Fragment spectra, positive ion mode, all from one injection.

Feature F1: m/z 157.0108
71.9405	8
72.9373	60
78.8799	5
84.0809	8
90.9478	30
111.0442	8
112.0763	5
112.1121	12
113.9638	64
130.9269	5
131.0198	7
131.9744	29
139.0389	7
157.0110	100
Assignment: Reads as inorganic or metal-containing ion. Elutes at 152 s.

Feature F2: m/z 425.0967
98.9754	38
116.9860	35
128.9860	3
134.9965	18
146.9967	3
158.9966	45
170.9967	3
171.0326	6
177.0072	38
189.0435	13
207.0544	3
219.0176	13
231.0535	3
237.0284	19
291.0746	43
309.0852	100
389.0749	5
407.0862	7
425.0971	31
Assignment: Reads as metal adduct ion. Elutes at 156 s.

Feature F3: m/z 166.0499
95.0492	10	C6H7O+ (loss of C2HNO2)
103.0543	1
107.0366	1
107.0490	1	C7H7O+ (loss of CHNO2)
108.0443	1	C6H6NO+ (loss of C2H2O2)
110.0601	11	C6H8NO+ (loss of C2O2)
120.0808	21
121.0650	1
122.0601	4	C7H8NO+ (loss of CO2)
123.0441	4	C7H7O2+ (loss of HNCO)
138.0548	4	C7H8NO2+ (loss of CO)
141.0548	1
142.9665	1
148.0394	1
148.0760	1
151.0265	6	C7H5NO3+•
155.0466	3
158.9969	1
164.0520	1
166.0500	100	C8H8NO3+ precursor
Assignment: Ion C8H8NO3+, likely [M+H]+ of C8H7NO3; structure open. Elutes at 157 s.
Ranked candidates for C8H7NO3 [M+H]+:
  Coixol, COc1ccc2nc(O)oc2c1 (23%)
  5-methoxy-3H-1,3-benzoxazol-2-one, COc1ccc2oc(=O)[nH]c2c1 (11%)
  none of these (66%)

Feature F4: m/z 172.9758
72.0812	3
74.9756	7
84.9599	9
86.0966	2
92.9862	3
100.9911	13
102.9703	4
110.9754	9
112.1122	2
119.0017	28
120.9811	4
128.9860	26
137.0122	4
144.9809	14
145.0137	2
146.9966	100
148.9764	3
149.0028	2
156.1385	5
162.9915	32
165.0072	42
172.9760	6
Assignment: Reads as calcium adduct ion (CaC4H5O5+). Elutes at 160 s.

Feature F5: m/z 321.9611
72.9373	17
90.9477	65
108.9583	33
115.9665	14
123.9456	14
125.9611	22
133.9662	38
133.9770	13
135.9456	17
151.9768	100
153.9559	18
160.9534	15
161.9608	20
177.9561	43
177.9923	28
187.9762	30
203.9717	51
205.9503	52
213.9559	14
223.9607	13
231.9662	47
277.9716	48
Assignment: Reads as inorganic or metal-containing ion. Elutes at 162 s.

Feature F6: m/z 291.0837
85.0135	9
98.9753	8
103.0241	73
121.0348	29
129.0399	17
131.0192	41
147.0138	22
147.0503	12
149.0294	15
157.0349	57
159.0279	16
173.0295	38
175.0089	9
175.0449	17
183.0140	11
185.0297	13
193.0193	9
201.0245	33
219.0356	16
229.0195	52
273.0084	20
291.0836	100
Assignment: Best ion formula, uncertain: C10H20KO7+. Another ion of the same compound would help confirm this. Much of the strong signal is not assigned to this ion. Elutes at 164 s.

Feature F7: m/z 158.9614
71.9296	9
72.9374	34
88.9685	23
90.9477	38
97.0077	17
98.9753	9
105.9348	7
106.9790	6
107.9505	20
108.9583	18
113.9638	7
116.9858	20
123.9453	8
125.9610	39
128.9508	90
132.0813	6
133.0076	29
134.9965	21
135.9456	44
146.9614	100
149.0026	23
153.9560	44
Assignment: Reads as inorganic or metal-containing ion. Elutes at 164 s.

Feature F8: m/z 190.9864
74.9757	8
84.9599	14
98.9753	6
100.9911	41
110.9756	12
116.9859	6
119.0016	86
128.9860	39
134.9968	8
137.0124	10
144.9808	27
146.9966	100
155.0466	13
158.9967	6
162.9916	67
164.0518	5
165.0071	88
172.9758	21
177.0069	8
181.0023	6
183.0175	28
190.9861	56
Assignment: Reads as calcium adduct ion (CaC4H7O6+). Elutes at 166 s.

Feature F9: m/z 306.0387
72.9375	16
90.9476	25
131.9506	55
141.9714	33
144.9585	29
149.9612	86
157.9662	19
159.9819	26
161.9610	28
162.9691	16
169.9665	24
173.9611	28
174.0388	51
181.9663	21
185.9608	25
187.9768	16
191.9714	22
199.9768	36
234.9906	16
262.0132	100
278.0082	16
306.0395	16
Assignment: Reads as inorganic or metal-containing ion. Elutes at 166 s.

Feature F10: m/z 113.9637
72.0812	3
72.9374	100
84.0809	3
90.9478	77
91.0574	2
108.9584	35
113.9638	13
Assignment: Reads as iron adduct ion (FeC2H4NO+). Elutes at 167 s.

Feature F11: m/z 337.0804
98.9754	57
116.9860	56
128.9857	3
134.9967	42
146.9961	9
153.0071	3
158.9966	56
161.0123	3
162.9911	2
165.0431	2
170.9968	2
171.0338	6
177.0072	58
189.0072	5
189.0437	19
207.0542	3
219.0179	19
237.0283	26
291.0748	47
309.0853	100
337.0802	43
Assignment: Reads as metal adduct ion. Elutes at 169 s.

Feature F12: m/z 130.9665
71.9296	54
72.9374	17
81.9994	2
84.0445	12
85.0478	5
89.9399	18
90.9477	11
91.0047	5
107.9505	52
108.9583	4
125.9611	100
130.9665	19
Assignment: Reads as inorganic or metal-containing ion. Elutes at 172 s.

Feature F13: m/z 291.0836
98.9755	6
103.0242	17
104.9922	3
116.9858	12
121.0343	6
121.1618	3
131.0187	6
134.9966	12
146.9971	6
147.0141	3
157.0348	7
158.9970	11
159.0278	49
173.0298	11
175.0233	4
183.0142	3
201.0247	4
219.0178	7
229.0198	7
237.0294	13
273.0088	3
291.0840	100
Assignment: Composition C10H20KO7+; not identified further. Another ion of the same compound would help confirm this. Elutes at 172 s.

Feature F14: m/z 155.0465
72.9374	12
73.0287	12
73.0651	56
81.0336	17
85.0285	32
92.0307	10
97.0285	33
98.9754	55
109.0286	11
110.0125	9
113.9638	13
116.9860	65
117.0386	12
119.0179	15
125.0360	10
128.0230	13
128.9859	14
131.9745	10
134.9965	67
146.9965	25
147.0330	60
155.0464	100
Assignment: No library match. No confident formula. Losses from the precursor: CH2O to 125.0360. Fragments with one fitting formula: 109.0286 C6H5O2+, 97.0285 C5H5O2+, 85.0285 C4H5O2+, 81.0336 C5H5O+, 73.0651 C4H9O+, 73.0287 C3H5O2+. Elutes at 178 s.

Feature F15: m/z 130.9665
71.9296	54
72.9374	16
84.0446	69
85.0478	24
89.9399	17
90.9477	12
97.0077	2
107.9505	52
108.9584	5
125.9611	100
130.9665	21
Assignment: Reads as iron adduct ion (FeC2H5NO2+). Elutes at 181 s.

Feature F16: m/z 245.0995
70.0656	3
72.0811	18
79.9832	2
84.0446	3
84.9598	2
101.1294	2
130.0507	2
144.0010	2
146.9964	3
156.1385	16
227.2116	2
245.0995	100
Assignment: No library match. No confident formula. Fragments with one fitting formula: 84.0446 C4H6NO+, 72.0811 C4H10N+, 70.0656 C4H8N+. Elutes at 181 s.

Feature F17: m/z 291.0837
84.0445	5
98.9755	14
103.0239	3
116.9860	23
121.1013	4
128.9863	7
134.9967	15
146.9970	8
147.0145	4
157.0351	6	C3H9O7+
158.9978	13
159.0279	100	C6H7O5+
172.9787	9
173.0285	4
177.0071	5
190.9871	5
201.0249	3
219.0176	8
223.0401	5
237.0288	18
242.1327	3
291.0840	97	C10H20KO7+ precursor
Assignment: Ion C10H20KO7+, likely [M+K]+ of C10H20O7; structure open. Another ion of the same compound would help confirm this. Elutes at 182 s.

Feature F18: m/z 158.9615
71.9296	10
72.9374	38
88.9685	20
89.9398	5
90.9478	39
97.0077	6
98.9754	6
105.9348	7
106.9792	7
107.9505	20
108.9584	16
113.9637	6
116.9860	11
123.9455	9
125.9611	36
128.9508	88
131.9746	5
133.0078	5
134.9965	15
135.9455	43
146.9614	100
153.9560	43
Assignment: Reads as inorganic or metal-containing ion. Elutes at 182 s.

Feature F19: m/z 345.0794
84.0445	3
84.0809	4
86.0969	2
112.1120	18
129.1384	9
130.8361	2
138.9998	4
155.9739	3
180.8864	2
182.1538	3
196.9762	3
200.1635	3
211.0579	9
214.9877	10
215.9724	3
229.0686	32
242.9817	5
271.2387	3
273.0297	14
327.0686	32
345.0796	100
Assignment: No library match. No confident formula. Losses from the precursor: H2O to 327.0686. Fragments with one fitting formula: 129.1384 C7H17N2+, 112.1120 C7H14N+, 86.0969 C5H12N+, 84.0809 C5H10N+, 84.0445 C4H6NO+. Elutes at 183 s.

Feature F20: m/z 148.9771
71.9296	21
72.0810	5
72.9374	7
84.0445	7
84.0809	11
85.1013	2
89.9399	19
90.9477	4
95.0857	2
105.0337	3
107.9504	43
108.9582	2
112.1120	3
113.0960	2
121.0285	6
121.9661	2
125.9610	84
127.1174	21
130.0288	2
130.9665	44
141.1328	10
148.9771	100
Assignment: Reads as iron adduct ion (FeC2H7NO3+). Elutes at 185 s.

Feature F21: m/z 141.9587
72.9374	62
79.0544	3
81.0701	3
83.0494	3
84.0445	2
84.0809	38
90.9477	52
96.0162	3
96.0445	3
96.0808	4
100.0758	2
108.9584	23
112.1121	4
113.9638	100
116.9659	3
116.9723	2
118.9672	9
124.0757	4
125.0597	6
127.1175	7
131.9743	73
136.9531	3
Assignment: Reads as inorganic or metal-containing ion. Elutes at 187 s.

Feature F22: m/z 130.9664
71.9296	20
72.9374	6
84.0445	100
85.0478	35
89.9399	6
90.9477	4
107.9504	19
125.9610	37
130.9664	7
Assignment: Reads as iron adduct ion (FeC2H5NO2+). Elutes at 190 s.

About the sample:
Sample origin: Solanum lycopersicum
Mass spectrometer: Q Exactive
Preparation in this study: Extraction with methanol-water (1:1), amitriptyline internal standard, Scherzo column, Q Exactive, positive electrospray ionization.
Sample: method: Scherzo column, positive ESI, Q Exactive; time: 24h; material: Seedling; extract: methanol-water (1:1)
Title: Tomato Endophyte Positive Mode
